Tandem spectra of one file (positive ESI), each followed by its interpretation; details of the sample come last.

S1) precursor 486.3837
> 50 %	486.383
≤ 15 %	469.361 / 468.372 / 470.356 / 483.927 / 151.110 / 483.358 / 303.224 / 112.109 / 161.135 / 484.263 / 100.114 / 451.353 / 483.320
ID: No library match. Formula: undetermined. Neutral losses: NH3 to 469.361, H2O to 468.372. By mass alone: 100.114 C6H14N+. It comes off at 8.8 min.

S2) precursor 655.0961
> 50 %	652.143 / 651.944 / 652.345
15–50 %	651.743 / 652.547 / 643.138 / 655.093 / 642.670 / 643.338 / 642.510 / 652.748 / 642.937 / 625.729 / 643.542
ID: Likely inorganic or metal-containing ion. Confidence 0.80. It comes off at 9.5 min.

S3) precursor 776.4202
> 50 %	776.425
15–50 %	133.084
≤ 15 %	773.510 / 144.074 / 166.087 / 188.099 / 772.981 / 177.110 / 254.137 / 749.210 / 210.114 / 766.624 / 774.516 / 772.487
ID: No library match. Formula: undetermined. It comes off at 8.7 min.

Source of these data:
Sample origin: Homo sapiens
Acquired on: impact
Extract: methanol-water (1:1)
Method: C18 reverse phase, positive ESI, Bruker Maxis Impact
Material: feces
Clinical group: type 1 diabetes
Study: SEED Grants - - Fecal
